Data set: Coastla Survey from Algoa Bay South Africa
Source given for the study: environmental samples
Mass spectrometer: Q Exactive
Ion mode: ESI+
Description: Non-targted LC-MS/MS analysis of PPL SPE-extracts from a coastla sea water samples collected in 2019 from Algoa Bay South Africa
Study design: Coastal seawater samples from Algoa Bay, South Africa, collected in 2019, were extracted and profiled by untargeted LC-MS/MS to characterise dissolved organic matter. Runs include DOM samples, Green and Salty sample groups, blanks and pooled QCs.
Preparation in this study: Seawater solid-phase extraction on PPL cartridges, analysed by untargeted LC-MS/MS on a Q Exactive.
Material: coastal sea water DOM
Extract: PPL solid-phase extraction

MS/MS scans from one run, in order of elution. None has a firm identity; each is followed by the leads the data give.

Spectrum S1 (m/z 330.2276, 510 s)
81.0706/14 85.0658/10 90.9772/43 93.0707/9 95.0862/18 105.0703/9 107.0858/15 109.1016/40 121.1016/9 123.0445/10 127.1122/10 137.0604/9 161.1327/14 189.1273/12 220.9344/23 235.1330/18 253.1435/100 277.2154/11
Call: Ion C17H32NO5+, likely [M+NH4]+ of C17H28O5; structure open.

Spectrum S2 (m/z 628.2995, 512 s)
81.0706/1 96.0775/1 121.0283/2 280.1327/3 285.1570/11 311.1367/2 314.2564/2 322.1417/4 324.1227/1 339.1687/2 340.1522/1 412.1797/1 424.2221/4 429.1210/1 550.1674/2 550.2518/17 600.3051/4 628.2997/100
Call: Mass differences fit CO to 600.3051. Small ions: 121.0283 C7H5O2+, 81.0706 C6H9+.

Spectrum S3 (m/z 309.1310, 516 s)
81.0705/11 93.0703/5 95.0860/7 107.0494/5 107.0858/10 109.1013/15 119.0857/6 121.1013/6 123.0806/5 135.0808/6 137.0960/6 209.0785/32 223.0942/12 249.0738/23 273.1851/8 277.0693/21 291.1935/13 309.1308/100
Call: Ion formula probably C14H22NaO6+.

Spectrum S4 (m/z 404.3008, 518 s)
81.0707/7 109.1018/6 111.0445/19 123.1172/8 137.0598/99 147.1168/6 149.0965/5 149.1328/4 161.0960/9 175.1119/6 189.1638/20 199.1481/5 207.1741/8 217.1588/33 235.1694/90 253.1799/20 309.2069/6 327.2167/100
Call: Ion formula probably C21H42NO6+. This ion alone may not settle the call.

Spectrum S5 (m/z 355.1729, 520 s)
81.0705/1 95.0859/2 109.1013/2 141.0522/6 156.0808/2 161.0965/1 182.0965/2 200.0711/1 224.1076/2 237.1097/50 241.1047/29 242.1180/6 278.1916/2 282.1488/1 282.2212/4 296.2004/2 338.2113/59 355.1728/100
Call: Ion formula probably C16H28NaO7+.

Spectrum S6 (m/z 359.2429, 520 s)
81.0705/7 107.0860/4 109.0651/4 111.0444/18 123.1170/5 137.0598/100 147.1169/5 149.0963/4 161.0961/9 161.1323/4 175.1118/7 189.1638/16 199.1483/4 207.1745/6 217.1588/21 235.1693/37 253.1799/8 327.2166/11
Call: Mass differences fit CH4O to 327.2166. Ion formula probably C19H35O6+.

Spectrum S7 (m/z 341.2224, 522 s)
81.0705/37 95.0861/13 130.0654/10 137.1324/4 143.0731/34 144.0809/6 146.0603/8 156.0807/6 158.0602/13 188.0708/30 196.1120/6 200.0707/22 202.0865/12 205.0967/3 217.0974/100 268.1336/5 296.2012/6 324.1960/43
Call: Mass differences fit NH3 to 324.1960. [M+H]+ of C21H28N2O2; probably CC(C)=CCCC(C)=CCNC(Cc1c[nH]c2ccccc12)C(=O)O or a near isomer.
Possible structures for C21H28N2O2 [M+H]+ (probability): CC(C)=CCCC(C)=CCNC(Cc1c[nH]c2ccccc12)C(=O)O 13% | other 87%

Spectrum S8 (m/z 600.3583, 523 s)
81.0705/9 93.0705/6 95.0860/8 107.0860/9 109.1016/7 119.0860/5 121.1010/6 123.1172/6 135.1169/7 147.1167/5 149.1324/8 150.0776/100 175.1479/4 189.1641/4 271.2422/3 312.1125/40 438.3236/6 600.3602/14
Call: Small ions: 150.0776 C6H8N5+, 107.0860 C8H11+, 81.0705 C6H9+.
